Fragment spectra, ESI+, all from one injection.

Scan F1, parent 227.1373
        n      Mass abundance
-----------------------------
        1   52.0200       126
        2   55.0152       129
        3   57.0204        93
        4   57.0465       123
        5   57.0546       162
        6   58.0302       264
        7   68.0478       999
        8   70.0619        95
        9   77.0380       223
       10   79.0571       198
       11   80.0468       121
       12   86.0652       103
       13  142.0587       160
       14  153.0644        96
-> [M+H]+ of C11H18N2O3; a weak lead is cyclo(L-Leu-L-4-Hyp), CC(C)CC1NC(=O)C2CC(O)CN2C1=O or something close to it. A better scan would help confirm this. Retention 54 s.
Ranked candidates for C11H18N2O3 [M+H]+: cyclo(L-Leu-L-4-Hyp), CC(C)CC1NC(=O)C2CC(O)CN2C1=O (21%); CC(C)CC1NC(=O)C2C(O)CCN2C1=O (5%); CCC(C)C1NC(=O)C2CC(O)CN2C1=O (4%); CCC(C)C1NC(=O)C2C(O)CCN2C1=O (4%); other (66%)
Fragment ions: 153.0644 C7H9N2O2+ (C4H10O lost); 77.0380 C6H5+; 68.0478 C4H6N+; 58.0302 C2H4NO+

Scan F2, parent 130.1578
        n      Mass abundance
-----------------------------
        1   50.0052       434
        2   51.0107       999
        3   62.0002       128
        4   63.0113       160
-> Ion formula probably C8H20N+. Retention 57 s.

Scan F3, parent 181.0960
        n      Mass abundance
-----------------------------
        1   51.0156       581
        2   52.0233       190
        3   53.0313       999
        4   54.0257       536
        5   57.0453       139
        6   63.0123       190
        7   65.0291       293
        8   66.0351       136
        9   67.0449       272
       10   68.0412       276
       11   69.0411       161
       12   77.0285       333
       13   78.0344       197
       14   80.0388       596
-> Ion formula probably C9H13N2O2+. Another ion of the same compound would help confirm this. Some main peaks are unassigned, so the spectrum may be mixed. Retention 63 s.

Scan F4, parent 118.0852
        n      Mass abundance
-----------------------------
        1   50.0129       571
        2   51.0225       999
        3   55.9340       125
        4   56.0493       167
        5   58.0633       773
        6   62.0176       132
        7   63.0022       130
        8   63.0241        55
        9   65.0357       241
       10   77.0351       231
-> Ion formula C5H12NO2+; adduct and structure open. A better scan would help confirm this. Retention 55 s.
Fragment ions: 58.0633 C3H8N+ (C2H4O2 lost); 56.0493 C3H6N+ (C2H6O2 lost); 51.0225 C4H3+ (CH9NO2 lost)

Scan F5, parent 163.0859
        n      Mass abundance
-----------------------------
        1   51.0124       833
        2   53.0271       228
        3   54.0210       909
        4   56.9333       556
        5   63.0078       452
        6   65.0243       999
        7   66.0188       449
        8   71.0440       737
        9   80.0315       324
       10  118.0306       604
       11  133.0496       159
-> Ion formula probably C9H11N2O+. Some main peaks are unassigned, so the spectrum may be mixed. Retention 64 s.

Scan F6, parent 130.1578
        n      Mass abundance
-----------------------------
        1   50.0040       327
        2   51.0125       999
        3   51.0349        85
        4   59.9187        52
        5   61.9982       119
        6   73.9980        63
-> Ion formula probably C8H20N+. Some main peaks are unassigned, so the spectrum may be mixed. Retention 58 s.

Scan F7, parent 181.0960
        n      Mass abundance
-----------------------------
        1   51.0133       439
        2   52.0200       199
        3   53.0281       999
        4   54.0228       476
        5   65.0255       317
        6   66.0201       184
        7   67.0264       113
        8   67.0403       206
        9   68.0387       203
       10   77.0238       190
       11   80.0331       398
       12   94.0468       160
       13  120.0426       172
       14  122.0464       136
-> Ion formula probably C9H13N2O2+. Another ion of the same compound would help confirm this. Some main peaks are unassigned, so the spectrum may be mixed. Retention 64 s.

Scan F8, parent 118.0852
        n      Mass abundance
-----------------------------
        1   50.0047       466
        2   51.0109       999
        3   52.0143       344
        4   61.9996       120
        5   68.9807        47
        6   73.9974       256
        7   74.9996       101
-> Ion formula probably C5H12NO2+. Some main peaks are unassigned, so the spectrum may be mixed. Retention 57 s.

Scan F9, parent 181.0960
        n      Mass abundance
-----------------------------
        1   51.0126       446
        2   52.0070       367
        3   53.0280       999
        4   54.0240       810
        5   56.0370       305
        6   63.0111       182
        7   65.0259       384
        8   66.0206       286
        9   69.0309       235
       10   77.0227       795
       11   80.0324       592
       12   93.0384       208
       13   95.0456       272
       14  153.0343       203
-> Ion formula probably C9H13N2O2+. Another ion of the same compound would help confirm this. Some main peaks are unassigned, so the spectrum may be mixed. Retention 65 s.

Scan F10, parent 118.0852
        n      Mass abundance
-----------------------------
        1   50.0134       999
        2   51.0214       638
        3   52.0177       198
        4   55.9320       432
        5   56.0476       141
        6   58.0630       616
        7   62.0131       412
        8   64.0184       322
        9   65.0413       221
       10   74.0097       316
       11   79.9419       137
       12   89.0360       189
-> Ion formula C5H12NO2+; adduct and structure open. A better scan would help confirm this. Some main peaks are unassigned, so the spectrum may be mixed. Retention 54 s.

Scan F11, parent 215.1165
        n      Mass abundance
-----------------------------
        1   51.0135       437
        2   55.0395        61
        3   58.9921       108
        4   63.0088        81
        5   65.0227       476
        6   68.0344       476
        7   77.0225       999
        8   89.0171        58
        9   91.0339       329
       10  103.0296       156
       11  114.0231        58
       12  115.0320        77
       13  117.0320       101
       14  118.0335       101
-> Ion formula probably C13H15N2O+. A better scan would help confirm this. Some main peaks are unassigned, so the spectrum may be mixed. Retention 60 s.

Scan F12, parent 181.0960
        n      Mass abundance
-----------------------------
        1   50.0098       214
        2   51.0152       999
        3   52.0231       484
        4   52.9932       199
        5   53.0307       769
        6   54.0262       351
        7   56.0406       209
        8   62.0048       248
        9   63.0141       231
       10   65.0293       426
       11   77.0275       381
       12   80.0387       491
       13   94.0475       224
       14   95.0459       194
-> Ion formula probably C9H13N2O2+. Another ion of the same compound would help confirm this. Some main peaks are unassigned, so the spectrum may be mixed. Retention 62 s.

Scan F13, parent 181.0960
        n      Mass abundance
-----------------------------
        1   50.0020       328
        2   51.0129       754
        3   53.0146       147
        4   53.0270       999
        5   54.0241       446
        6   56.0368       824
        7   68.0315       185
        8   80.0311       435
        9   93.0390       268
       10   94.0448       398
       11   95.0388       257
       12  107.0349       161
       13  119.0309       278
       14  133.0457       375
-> Ion formula probably C9H13N2O2+. A better scan would help confirm this. Some main peaks are unassigned, so the spectrum may be mixed. Retention 60 s.

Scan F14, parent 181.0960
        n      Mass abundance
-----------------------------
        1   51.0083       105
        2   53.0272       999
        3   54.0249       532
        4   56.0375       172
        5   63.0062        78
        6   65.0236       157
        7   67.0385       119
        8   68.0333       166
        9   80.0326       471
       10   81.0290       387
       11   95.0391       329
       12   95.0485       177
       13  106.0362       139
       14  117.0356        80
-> Ion formula probably C9H13N2O2+. A better scan would help confirm this. Some main peaks are unassigned, so the spectrum may be mixed. Retention 65 s.

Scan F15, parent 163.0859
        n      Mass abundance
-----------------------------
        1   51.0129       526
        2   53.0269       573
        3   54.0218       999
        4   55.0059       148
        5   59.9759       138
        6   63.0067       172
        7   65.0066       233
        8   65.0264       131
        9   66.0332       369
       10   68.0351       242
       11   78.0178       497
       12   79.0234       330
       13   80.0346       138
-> Ion formula probably C9H11N2O+. Another ion of the same compound would help confirm this. Retention 64 s.
Fragment ions: 66.0332 C4H4N+ (C5H7NO lost)

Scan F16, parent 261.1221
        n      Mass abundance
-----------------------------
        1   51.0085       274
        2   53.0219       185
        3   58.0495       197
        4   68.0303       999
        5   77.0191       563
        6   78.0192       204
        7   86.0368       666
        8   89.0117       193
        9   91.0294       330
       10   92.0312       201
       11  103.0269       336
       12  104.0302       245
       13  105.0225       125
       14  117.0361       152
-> Ion formula C14H17N2O3+; adduct and structure open. A better scan would help confirm this. Some main peaks are unassigned, so the spectrum may be mixed. Retention 55 s.

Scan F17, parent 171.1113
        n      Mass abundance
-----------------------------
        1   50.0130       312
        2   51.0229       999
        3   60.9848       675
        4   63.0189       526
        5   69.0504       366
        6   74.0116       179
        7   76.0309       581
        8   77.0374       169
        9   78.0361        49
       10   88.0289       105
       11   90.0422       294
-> Ion formula C8H15N2O2+; adduct and structure open. A better scan would help confirm this. Retention 54 s.
Fragment ions: 77.0374 C6H5+ (C2H10N2O2 lost); 51.0229 C4H3+

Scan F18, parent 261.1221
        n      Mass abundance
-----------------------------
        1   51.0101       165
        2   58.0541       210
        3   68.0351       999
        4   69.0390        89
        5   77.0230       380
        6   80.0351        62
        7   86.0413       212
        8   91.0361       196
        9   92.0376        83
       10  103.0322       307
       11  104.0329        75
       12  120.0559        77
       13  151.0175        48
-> Likely cyclo(tyrosyl-prolyl), O=C1NC(Cc2ccc(O)cc2)C(=O)N2CCCC12 or a close isomer (C14H16N2O3, [M+H]+). Likely class: Carboxylic acids and derivatives. A better scan would help confirm this. Retention 60 s.
Ranked candidates for C14H16N2O3 [M+H]+: cyclo(tyrosyl-prolyl), O=C1NC(Cc2ccc(O)cc2)C(=O)N2CCCC12 (86%); other (14%)
Fragment ions: 80.0351 CH6NO3+; 77.0230 C2H5O3+

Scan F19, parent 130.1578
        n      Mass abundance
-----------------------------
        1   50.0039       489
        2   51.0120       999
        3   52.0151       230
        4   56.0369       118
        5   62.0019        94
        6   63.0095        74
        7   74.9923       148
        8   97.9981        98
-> Ion formula probably C8H20N+. Some main peaks are unassigned, so the spectrum may be mixed. Retention 59 s.

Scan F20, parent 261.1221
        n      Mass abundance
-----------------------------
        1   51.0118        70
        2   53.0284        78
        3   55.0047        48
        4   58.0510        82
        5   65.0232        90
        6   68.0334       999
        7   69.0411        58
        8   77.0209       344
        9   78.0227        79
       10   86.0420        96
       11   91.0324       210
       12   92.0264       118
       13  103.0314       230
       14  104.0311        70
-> Ion formula C14H17N2O3+; adduct and structure open. A better scan would help confirm this. Retention 59 s.

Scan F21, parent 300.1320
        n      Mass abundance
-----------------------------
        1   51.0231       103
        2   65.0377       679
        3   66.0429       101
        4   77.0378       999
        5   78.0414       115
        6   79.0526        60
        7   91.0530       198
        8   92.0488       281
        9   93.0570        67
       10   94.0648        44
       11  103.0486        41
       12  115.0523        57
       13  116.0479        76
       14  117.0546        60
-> Ion C16H18N3O3+, likely [M+H]+ of C16H17N3O3; structure open. Retention 54 s.
Fragment ions: 117.0546 C5H9O3+; 116.0479 C8H6N+; 115.0523 C9H7+; 103.0486 C3H7N2O2+; 94.0648 C6H8N+; 92.0488 C6H6N+; 91.0530 C7H7+; 79.0526 C6H7+; 77.0378 C6H5+; 65.0377 C5H5+; 51.0231 C4H3+

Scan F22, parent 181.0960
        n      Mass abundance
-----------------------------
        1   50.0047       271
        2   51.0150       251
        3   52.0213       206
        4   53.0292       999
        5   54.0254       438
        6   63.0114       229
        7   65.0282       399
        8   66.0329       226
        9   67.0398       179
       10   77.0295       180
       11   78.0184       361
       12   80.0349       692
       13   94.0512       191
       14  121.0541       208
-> Ion formula probably C9H13N2O2+. Another ion of the same compound would help confirm this. Some main peaks are unassigned, so the spectrum may be mixed. Retention 63 s.

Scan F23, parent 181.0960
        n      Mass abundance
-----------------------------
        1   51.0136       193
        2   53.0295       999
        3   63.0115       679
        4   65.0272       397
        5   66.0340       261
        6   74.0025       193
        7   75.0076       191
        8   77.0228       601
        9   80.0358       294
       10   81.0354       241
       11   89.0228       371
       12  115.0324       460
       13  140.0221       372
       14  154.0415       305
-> Ion formula probably C9H13N2O2+. Another ion of the same compound would help confirm this. Some main peaks are unassigned, so the spectrum may be mixed. Retention 66 s.

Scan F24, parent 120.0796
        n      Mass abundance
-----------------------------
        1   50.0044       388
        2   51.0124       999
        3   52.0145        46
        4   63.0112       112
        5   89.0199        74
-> Ion formula probably C8H10N+. A better scan would help confirm this. Some main peaks are unassigned, so the spectrum may be mixed. Retention 60 s.

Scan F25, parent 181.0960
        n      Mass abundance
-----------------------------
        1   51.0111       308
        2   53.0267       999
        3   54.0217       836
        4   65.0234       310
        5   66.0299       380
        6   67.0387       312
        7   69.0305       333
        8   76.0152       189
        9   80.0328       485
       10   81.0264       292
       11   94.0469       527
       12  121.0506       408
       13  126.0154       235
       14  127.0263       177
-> Ion formula probably C9H13N2O2+. Some main peaks are unassigned, so the spectrum may be mixed. Retention 61 s.

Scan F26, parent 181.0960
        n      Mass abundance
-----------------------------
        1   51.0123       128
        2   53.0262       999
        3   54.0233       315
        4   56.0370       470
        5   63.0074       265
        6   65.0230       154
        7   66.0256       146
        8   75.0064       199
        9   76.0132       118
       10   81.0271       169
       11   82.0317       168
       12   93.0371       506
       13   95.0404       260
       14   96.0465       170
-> Ion formula probably C9H13N2O2+. A better scan would help confirm this. Some main peaks are unassigned, so the spectrum may be mixed. Retention 62 s.

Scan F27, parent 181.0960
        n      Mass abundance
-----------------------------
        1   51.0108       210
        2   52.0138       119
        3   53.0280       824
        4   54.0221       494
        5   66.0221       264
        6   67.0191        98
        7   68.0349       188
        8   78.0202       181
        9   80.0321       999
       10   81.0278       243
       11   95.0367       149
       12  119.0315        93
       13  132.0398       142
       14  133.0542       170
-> Ion formula probably C9H13N2O2+. Another ion of the same compound would help confirm this. Some main peaks are unassigned, so the spectrum may be mixed. Retention 64 s.

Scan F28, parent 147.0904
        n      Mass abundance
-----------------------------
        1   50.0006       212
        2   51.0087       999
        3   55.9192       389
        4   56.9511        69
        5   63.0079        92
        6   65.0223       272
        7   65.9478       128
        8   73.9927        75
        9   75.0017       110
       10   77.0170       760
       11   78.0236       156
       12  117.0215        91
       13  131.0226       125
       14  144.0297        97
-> Ion formula probably C9H11N2+. Another ion of the same compound would help confirm this. Some main peaks are unassigned, so the spectrum may be mixed. Retention 56 s.

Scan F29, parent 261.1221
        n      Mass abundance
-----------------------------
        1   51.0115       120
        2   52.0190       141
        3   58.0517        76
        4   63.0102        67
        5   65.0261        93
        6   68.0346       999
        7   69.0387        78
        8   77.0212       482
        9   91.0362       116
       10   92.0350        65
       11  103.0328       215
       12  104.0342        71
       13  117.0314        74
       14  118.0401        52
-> Ion formula probably C14H17N2O3+. A better scan would help confirm this. Retention 61 s.

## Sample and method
Species: Antarctic bacteria
Instrument: Agilent QTOF
Preparation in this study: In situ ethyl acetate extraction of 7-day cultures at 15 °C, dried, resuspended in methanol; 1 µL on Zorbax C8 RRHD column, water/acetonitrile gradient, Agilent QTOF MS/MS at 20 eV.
Sample: medium: CGA
Dataset: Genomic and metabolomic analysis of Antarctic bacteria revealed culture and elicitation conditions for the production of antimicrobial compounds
